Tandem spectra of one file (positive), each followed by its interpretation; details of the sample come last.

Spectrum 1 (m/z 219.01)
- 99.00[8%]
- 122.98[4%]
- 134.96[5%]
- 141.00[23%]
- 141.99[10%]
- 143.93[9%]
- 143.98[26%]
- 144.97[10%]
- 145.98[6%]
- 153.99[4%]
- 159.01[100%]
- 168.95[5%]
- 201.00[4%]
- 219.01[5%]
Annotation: Likely inorganic or metal-containing ion. This scan alone may not settle the call. Confidence 0.70. Retention 87 s.

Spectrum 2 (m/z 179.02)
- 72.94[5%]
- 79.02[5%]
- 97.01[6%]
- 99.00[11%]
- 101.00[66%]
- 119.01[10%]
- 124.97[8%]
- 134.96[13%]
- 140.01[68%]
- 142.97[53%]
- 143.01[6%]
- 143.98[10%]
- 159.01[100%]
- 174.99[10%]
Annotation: Likely inorganic or metal-containing ion. This scan alone may not settle the call. Confidence 0.77. Retention 51 s.

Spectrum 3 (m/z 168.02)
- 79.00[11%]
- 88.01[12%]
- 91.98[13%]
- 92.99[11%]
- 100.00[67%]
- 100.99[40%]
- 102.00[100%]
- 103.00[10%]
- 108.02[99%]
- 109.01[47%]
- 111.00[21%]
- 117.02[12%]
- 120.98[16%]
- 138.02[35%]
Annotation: Likely magnesium adduct ion: MgC5H8N2OS+. Confidence 0.67. Retention 188 s.

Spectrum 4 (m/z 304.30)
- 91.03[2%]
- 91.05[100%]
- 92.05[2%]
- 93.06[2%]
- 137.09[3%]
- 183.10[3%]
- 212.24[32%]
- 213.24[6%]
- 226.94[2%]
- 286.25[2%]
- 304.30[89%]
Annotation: Ion formula probably C21H38N+. This scan alone may not settle the call. Confidence 0.82. Retention 222 s.

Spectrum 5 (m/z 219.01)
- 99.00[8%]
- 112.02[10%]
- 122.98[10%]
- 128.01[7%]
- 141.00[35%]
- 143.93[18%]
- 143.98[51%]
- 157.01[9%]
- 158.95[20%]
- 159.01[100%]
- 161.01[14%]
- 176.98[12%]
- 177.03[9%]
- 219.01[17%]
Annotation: Likely inorganic or metal-containing ion. This scan alone may not settle the call. Confidence 0.57. Retention 135 s.

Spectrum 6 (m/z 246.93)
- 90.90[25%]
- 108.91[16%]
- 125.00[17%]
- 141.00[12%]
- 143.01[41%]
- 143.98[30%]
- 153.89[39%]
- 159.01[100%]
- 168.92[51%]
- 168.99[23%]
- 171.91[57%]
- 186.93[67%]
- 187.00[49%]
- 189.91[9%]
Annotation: Likely inorganic or metal-containing ion. This scan alone may not settle the call. Confidence 0.60. Retention 157 s.

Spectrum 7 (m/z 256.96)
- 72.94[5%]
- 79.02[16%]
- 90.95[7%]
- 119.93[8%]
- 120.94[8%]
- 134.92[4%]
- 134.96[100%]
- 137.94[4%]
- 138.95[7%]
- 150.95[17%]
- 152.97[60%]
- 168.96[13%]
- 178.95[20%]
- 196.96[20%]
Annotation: Likely inorganic or metal-containing ion. Confidence 0.80. Retention 65 s.

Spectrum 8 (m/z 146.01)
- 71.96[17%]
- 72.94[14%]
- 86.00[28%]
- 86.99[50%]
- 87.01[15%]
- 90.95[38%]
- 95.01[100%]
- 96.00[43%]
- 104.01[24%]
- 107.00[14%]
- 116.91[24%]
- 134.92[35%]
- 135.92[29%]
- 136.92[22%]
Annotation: Likely inorganic or metal-containing ion. This scan alone may not settle the call. Confidence 0.57. Retention 88 s.

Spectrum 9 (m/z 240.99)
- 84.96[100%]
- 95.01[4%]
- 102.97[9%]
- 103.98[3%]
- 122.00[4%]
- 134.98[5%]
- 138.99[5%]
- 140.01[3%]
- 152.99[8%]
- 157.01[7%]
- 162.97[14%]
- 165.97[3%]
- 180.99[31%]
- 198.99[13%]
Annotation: Likely inorganic or metal-containing ion. Confidence 0.80. Retention 67 s.

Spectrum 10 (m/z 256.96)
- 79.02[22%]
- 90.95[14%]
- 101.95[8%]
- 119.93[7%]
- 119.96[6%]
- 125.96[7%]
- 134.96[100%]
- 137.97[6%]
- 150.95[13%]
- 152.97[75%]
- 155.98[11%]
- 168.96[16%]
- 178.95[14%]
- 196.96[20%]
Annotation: Likely inorganic or metal-containing ion. Confidence 0.80. Retention 129 s.

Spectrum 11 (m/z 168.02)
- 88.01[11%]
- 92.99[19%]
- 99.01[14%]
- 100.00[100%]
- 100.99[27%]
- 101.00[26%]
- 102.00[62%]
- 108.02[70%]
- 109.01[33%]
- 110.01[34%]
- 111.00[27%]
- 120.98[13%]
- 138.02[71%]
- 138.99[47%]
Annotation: Likely magnesium adduct ion: MgC5H8N2OS+. Confidence 0.67. Retention 59 s.

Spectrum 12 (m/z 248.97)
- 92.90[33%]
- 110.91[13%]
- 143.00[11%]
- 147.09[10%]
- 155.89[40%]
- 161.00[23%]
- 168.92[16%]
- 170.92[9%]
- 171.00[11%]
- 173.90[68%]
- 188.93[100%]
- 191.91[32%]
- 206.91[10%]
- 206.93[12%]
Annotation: Likely inorganic or metal-containing ion. This scan alone may not settle the call. Confidence 0.78. Retention 205 s.

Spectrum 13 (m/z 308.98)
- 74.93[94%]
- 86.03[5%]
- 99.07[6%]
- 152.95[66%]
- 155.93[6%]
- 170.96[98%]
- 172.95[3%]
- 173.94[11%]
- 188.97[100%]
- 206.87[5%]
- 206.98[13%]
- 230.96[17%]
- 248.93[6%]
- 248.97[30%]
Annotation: Likely inorganic or metal-containing ion. Confidence 0.80. Retention 201 s.

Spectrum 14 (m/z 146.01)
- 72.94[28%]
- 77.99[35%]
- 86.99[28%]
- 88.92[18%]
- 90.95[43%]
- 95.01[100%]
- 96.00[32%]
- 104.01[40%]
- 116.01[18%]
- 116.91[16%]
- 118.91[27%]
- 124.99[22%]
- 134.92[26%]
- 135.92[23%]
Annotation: Likely inorganic or metal-containing ion. This scan alone may not settle the call. Confidence 0.78. Retention 57 s.

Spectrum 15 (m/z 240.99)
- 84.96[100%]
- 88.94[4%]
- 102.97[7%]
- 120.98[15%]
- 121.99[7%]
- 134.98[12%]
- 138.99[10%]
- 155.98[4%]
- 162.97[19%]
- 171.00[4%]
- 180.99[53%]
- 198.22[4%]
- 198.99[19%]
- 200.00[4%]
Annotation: Likely inorganic or metal-containing ion. Confidence 0.80. Retention 208 s.

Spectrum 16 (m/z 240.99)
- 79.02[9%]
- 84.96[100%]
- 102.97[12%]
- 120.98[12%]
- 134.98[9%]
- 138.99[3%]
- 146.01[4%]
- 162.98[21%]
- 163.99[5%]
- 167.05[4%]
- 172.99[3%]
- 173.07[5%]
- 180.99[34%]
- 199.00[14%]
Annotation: Likely inorganic or metal-containing ion. Confidence 0.80. Retention 159 s.

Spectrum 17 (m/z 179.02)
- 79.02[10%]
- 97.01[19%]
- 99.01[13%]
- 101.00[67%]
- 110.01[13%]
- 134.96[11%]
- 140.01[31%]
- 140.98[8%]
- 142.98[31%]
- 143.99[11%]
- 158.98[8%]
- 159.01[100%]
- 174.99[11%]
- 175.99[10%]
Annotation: Ion formula probably C4H12NaO2S2+. This scan alone may not settle the call. Retention 85 s.

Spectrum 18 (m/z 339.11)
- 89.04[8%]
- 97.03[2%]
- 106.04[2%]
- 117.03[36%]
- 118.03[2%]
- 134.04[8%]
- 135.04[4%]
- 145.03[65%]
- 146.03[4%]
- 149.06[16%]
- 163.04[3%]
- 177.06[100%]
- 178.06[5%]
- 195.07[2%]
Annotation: Tentatively HY-N2723, COc1cc(C=CC(=O)OCC2OC(O)C(O)C(O)C2O)ccc1O or a related isomer (C16H20O9, [M+H-H2O]+). Confidence 0.50. Retention 148 s.
Candidates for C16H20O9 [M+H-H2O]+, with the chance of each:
HY-N2723, COc1cc(C=CC(=O)OCC2OC(O)C(O)C(O)C2O)ccc1O (0.19)
Feruloyl Hexoside, COc1cc(C=CC(=O)OC2OC(CO)C(O)C(O)C2O)ccc1O (0.14)
other (0.67)

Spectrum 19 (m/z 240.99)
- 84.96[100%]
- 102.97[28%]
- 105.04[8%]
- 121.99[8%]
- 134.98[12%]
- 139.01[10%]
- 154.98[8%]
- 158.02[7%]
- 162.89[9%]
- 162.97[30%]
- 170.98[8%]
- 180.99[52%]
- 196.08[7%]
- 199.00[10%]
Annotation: Likely inorganic or metal-containing ion. Confidence 0.80. Retention 181 s.

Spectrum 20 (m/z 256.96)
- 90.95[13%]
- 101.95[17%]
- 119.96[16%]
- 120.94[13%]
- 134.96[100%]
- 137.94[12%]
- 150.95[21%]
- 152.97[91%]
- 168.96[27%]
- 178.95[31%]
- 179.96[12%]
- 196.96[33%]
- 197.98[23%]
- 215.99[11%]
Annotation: Likely inorganic or metal-containing ion. This scan alone may not settle the call. Confidence 0.73. Retention 164 s.

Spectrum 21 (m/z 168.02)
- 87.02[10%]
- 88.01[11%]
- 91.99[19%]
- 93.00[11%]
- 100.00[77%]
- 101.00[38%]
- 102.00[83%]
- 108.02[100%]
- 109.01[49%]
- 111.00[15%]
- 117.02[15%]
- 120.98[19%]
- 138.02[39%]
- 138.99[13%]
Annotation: Likely magnesium adduct ion: MgC5H8N2OS+. Confidence 0.67. Retention 132 s.

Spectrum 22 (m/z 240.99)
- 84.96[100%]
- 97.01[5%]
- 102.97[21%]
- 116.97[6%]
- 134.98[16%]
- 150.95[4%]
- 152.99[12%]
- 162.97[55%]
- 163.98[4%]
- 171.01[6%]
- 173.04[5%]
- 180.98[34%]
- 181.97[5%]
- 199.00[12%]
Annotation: Likely inorganic or metal-containing ion. Confidence 0.80. Retention 97 s.

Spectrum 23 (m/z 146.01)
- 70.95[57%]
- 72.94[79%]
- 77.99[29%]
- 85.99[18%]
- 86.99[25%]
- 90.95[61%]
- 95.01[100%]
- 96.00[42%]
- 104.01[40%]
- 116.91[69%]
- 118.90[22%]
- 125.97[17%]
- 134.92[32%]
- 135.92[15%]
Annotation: Likely inorganic or metal-containing ion. This scan alone may not settle the call. Confidence 0.59. Retention 134 s.

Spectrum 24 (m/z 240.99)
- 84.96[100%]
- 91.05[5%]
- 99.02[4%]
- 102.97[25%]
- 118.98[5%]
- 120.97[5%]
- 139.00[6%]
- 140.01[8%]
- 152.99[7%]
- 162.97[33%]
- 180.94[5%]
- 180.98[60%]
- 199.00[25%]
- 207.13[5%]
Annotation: Likely inorganic or metal-containing ion. Confidence 0.80. Retention 130 s.

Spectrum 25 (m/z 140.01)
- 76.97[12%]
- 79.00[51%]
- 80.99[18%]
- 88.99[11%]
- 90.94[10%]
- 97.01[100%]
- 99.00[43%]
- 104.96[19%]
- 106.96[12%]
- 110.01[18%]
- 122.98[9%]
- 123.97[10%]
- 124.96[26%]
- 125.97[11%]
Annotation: Ion formula probably C2H7NO4P+. This scan alone may not settle the call. Confidence 0.76. Retention 34 s.
Candidates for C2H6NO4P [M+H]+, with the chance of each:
carbamoyloxy(methyl)phosphinic acid, CP(=O)(O)OC(N)=O (0.11)
carbamoyl(methoxy)phosphinic acid, COP(=O)(O)C(N)=O (0.06)
other (0.83)

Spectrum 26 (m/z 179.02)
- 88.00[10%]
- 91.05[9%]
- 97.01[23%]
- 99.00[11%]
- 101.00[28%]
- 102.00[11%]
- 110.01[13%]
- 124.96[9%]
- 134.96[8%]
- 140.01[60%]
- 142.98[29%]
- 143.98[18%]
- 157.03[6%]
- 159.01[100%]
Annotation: Composition C4H12NaO2S2+; not identified further. Another ion of the same compound would help confirm this. Retention 113 s.

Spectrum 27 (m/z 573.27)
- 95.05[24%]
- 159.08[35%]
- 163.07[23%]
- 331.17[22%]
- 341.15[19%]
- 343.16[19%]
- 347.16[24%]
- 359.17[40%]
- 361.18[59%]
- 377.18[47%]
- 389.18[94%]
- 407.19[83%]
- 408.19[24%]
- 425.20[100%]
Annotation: Tentatively CCC(C)C(=O)OC1CC(O)C23C4OCC5(C(O)CC2C1(C)C(O)O4)C3C(=O)CC1(C)C(c2ccoc2)CC2OC215 or a related isomer (C31H40O10, [M+H]+). Confidence 0.51. Retention 194 s.
Candidates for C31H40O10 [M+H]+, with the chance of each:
CCC(C)C(=O)OC1CC(O)C23C4OCC5(C(O)CC2C1(C)C(O)O4)C3C(=O)CC1(C)C(c2ccoc2)CC2OC215 (0.24)
other (0.76)

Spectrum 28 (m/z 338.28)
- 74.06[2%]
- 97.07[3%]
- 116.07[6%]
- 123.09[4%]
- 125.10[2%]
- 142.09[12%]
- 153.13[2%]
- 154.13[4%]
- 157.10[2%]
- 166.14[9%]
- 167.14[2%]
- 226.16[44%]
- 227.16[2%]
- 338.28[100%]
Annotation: Ion formula probably C19H36N3O2+. Confidence 0.58. Retention 185 s.

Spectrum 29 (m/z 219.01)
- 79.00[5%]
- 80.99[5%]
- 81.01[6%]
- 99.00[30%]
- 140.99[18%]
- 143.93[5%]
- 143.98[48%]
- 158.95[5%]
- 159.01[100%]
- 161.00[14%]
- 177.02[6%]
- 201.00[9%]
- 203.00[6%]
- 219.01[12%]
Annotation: Likely inorganic or metal-containing ion. This scan alone may not settle the call. Confidence 0.60. Retention 50 s.

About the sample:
MS platform: Maxis II HD Bruker q-TOF
Preparation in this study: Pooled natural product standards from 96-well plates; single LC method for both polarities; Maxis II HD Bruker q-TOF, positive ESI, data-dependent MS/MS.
Sample: run type: standard
Study: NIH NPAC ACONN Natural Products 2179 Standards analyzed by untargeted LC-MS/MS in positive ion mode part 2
